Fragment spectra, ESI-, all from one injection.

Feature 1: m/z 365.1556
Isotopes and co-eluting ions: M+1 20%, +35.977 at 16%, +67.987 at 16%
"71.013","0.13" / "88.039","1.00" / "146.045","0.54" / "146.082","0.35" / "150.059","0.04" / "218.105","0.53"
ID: Fragments with one fitting formula: 146.082 C6H12NO3-, 88.039 C3H6NO2-, 71.013 C3H3O2-. It comes off at 4.5 min.

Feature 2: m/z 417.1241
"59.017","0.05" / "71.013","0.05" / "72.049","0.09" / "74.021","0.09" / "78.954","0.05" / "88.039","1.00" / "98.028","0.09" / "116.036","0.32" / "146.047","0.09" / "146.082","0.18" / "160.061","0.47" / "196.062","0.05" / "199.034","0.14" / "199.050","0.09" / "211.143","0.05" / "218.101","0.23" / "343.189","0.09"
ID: Fragments with one fitting formula: 146.082 C6H12NO3-, 88.039 C3H6NO2-. It comes off at 4.5 min.

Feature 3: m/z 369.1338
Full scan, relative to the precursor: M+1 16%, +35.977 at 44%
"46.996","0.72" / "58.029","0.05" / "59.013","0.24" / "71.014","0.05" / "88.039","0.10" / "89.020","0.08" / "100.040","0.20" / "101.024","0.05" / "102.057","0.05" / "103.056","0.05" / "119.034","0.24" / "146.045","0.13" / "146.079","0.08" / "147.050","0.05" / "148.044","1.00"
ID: Fragments with one fitting formula: 103.056 C8H7-, 102.057 C4H8NO2-, 100.040 C4H6NO2-, 88.039 C3H6NO2-, 71.014 C3H3O2-, 59.013 C2H3O2-, 58.029 C2H4NO-. Tentative formulas, best first: C13H25N2O8S- 0.15. It comes off at 4.5 min.

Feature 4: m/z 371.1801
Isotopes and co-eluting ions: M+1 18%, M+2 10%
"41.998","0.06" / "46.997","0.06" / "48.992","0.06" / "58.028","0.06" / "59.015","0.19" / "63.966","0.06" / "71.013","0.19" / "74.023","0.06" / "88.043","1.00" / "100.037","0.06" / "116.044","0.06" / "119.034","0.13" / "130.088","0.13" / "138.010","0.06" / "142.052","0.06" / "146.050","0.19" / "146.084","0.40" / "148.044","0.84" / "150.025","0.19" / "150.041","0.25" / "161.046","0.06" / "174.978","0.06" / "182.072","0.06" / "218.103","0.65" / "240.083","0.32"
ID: Fragments with one fitting formula: 74.023 C2H4NO2-, 71.013 C3H3O2-, 59.015 C2H3O2-. It comes off at 4.5 min.

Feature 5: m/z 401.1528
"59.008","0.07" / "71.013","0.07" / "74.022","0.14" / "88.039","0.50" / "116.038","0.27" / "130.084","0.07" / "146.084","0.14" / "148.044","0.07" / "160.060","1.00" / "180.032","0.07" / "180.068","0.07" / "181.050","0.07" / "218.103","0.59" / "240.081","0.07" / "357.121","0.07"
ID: Fragments with one fitting formula: 88.039 C3H6NO2-, 71.013 C3H3O2-. It comes off at 4.5 min.

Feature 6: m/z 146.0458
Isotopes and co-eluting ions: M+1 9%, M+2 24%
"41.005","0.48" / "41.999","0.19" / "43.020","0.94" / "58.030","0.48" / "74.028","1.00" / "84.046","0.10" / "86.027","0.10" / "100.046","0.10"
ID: Ion formula C5H8NO4-; adduct and structure open. Possibly formed in the source. Much of the strong signal is not assigned to this ion. It comes off at 4.5 min.

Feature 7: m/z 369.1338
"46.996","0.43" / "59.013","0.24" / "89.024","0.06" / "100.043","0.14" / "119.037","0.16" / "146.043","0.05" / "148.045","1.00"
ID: Fragments with one fitting formula: 89.024 C3H5O3-, 59.013 C2H3O2-. It comes off at 4.5 min.

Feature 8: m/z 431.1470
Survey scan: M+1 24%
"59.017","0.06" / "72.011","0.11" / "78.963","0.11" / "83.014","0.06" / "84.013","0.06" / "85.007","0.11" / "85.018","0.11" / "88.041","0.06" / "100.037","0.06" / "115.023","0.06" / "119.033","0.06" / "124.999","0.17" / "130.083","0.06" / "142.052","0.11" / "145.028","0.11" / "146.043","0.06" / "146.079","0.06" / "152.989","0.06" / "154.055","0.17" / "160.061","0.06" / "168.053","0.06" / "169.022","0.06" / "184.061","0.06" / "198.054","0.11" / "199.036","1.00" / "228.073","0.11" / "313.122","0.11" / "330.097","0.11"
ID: Fragments with one fitting formula: 88.041 C3H6NO2-, 83.014 C4H3O2-. It comes off at 4.5 min.

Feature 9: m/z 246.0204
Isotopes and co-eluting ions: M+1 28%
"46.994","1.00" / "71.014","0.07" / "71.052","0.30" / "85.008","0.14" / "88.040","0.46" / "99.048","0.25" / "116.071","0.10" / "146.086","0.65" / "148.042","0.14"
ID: Mass differences fit H3PO4 to 148.042. Fragments with one fitting formula: 88.040 C3H6NO2-, 71.014 C3H3O2-. It comes off at 4.5 min.

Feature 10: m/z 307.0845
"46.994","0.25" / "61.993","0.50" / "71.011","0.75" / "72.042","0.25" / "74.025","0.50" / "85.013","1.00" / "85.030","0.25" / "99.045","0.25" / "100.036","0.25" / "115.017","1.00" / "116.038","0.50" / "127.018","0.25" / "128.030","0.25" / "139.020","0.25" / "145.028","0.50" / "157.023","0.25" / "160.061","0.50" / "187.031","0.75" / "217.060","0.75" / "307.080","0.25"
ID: Fragments with one fitting formula: 85.030 C4H5O2-, 74.025 C2H4NO2-. It comes off at 4.5 min.

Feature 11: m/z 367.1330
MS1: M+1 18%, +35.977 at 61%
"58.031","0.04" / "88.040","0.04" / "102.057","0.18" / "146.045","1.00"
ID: Fragments with one fitting formula: 102.057 C4H8NO2-. Tentative formulas, best first: C17H23N2O5S- 0.34. It comes off at 4.5 min.

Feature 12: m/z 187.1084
"42.997","0.33" / "43.019","0.67" [C2H3O-] / "43.024","0.33" / "74.020","0.33" / "82.067","0.67" [C5H8N-] / "89.025","1.00" [C3H5O3- loss of C5H10N2] / "115.020","0.67"
ID: Best ion formula, uncertain: C8H15N2O3-. Confidence 0.54. It comes off at 4.6 min.

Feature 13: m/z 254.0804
"44.013","0.05" [CH2NO-] / "71.017","0.10" / "71.052","0.26" / "88.039","1.00" [C3H6NO2-] / "129.051","0.04" / "146.082","0.70" [C6H12NO3- (piece *NC(=O)C(O)C(C)(C)CO)] / "218.103","0.09" [C9H16NO5- loss of HCl]
ID: Likely pantothenic acid, CC(C)(CO)C(O)C(=O)NCCC(=O)O (C9H17NO5, [M+Cl]-). Class: Organooxygen compounds. Confidence 0.85. It comes off at 4.6 min.
Candidates for C9H17NO5 [M+Cl]-, with the chance of each: pantothenic acid, CC(C)(CO)C(O)C(=O)NCCC(=O)O 85%; not listed 15%

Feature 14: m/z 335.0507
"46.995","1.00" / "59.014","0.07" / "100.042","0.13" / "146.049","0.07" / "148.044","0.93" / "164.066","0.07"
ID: Fragments with one fitting formula: 100.042 C4H6NO2-, 59.014 C2H3O2-. It comes off at 4.6 min.

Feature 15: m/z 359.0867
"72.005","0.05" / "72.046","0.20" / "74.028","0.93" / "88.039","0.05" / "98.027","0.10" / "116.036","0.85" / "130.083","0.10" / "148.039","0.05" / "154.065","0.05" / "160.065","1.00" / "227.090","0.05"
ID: Fragments with one fitting formula: 88.039 C3H6NO2-, 72.046 C3H6NO-. Tentative formulas, best first: C18H16FN2O3S- 0.13. It comes off at 4.6 min.

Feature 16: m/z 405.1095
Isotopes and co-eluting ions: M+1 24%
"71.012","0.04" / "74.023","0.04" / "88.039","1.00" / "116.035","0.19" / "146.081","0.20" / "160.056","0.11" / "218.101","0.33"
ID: Fragments with one fitting formula: 146.081 C6H12NO3-, 116.035 C4H6NO3-, 88.039 C3H6NO2-. It comes off at 4.6 min.

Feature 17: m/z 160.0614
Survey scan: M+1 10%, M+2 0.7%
"41.007","0.10" / "42.002","0.15" / "70.031","0.06" / "74.026","1.00" [C2H4NO2- loss of C4H6O2] / "98.028","0.32" / "98.064","0.04"
ID: Ion formula C6H10NO4-; adduct and structure open. A better scan would help confirm this. Confidence 0.98. It comes off at 4.6 min.

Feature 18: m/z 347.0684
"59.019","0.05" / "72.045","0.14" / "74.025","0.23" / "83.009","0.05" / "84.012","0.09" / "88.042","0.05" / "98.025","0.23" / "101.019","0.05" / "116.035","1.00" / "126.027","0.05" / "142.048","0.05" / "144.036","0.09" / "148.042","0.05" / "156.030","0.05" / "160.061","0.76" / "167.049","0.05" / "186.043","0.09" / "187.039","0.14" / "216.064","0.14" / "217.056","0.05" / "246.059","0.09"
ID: Fragments with one fitting formula: 116.035 C4H6NO3-, 98.025 C4H4NO2-, 74.025 C2H4NO2-, 72.045 C3H6NO-. It comes off at 4.6 min.

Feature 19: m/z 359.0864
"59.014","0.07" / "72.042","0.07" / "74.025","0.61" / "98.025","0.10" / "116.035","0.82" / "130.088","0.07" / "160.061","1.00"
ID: Fragments with one fitting formula: 116.035 C4H6NO3-, 98.025 C4H4NO2-, 74.025 C2H4NO2-, 59.014 C2H3O2-. Tentative formulas, best first: C10H20N2O10P- 0.08. It comes off at 4.6 min.

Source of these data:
Species: Homo sapiens
MS platform: ABI Sciex 6600 TripleTOF
Preparation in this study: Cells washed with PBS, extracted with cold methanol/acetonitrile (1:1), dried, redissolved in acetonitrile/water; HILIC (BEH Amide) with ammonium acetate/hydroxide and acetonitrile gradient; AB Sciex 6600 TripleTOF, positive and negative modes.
Genotype: circLARP2 knockout
Material: Cultured cells
Strain: PLC/PRF/5 (PLC) hepatocellular carcinoma cell line
Sample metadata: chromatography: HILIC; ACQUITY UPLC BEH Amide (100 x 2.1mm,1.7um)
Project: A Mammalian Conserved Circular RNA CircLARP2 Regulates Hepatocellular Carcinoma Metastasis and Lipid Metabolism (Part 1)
